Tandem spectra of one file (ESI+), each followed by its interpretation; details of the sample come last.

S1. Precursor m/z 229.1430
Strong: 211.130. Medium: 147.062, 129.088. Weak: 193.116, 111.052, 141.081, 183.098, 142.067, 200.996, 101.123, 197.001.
Tentative composition C12H21O4+. This scan alone may not settle the call. RT 5.8 min.

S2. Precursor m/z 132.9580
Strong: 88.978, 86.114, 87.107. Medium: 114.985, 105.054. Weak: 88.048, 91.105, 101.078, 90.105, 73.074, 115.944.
Likely inorganic or metal-containing ion. This scan alone may not settle the call. RT 5.7 min.

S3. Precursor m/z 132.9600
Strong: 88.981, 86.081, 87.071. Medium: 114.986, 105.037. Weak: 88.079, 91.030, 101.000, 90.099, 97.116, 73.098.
Likely inorganic or metal-containing ion. This scan alone may not settle the call. RT 5.6 min.

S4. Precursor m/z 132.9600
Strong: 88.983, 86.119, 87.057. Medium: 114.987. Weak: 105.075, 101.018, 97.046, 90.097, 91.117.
Likely inorganic or metal-containing ion. This scan alone may not settle the call. RT 5.6 min.

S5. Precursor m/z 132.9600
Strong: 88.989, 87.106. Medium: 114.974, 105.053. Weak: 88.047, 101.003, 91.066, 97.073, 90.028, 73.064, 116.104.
Likely inorganic or metal-containing ion. This scan alone may not settle the call. RT 5.7 min.

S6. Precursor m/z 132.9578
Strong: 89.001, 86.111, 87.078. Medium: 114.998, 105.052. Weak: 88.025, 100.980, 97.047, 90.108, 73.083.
Likely inorganic or metal-containing ion. This scan alone may not settle the call. RT 5.7 min.

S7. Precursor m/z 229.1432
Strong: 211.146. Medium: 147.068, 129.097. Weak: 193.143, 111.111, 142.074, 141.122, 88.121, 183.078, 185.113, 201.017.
Tentative composition C12H21O4+. This scan alone may not settle the call. Much of the strong signal is not assigned to this ion. RT 5.7 min.

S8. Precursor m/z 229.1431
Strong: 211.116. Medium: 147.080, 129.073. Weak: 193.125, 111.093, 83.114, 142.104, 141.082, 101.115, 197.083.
Tentative composition C12H21O4+. This scan alone may not settle the call. Much of the strong signal is not assigned to this ion. RT 5.7 min.

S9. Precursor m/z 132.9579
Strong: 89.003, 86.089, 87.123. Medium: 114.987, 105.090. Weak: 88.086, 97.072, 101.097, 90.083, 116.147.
Likely inorganic or metal-containing ion. This scan alone may not settle the call. RT 5.8 min.

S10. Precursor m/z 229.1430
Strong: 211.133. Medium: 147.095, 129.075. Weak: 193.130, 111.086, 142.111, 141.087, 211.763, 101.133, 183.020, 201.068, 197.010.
Neutral losses: H2O to 211.133. Tentative composition C12H21O4+. This scan alone may not settle the call. RT 5.6 min.

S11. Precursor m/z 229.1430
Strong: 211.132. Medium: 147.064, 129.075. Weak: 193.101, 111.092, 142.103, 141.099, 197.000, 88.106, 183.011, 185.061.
Neutral losses: H2O to 211.132. Tentative composition C12H21O4+. This scan alone may not settle the call. RT 5.6 min.

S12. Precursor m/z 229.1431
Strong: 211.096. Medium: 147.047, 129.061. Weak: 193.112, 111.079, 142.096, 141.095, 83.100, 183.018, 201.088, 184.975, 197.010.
Tentative composition C12H21O4+. This scan alone may not settle the call. Much of the strong signal is not assigned to this ion. RT 5.6 min.

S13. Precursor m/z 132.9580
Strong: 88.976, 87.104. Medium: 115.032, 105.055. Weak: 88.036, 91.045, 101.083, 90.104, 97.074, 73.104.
Likely inorganic or metal-containing ion. This scan alone may not settle the call. RT 5.8 min.

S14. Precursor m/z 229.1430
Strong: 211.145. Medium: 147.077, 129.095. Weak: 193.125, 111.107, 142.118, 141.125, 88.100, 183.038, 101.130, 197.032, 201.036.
Tentative composition C12H21O4+. Much of the strong signal is not assigned to this ion. RT 5.7 min.

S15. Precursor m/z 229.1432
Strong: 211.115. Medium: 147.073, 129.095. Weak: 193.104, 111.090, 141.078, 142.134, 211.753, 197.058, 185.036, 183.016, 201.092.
Tentative composition C12H21O4+. This scan alone may not settle the call. Much of the strong signal is not assigned to this ion. RT 5.8 min.

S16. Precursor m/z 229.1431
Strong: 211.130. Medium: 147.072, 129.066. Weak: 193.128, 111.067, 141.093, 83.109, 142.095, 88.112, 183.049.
C12H21O4+; most likely C12H20O4 as [M+H]+. No structure assigned. RT 5.8 min.

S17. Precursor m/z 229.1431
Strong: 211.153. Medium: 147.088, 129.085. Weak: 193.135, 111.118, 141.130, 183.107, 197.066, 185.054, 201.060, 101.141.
Tentative composition C12H21O4+. This scan alone may not settle the call. Much of the strong signal is not assigned to this ion. RT 5.7 min.

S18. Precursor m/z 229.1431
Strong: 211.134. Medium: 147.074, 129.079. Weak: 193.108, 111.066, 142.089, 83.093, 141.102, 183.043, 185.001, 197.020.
Tentative composition C12H21O4+. This scan alone may not settle the call. RT 5.7 min.

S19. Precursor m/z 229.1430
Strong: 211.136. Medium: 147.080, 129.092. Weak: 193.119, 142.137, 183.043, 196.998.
Main product ions: 147.080 C10H11O+, 129.092 C7H13O2+. Tentative composition C12H21O4+. RT 5.7 min.

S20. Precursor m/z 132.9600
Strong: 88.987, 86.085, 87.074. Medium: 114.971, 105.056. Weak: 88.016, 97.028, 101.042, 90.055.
Likely inorganic or metal-containing ion. This scan alone may not settle the call. RT 5.6 min.

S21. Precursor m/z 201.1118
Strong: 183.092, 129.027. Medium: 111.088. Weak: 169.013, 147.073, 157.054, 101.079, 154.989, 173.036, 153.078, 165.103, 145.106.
Tentative composition C10H17O4+. This scan alone may not settle the call. Much of the strong signal is not assigned to this ion. RT 5.6 min.

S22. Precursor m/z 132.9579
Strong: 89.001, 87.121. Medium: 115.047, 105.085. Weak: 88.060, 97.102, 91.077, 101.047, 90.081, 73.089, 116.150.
Likely inorganic or metal-containing ion. This scan alone may not settle the call. RT 5.8 min.

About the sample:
Source: Homo sapiens
MS platform: LTQ Orbitrap Velos (Thermo Scientific)
Run details: material: maternal plasma
Data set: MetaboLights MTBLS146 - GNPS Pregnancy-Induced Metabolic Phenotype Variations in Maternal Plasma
Keywords: Homo sapiens
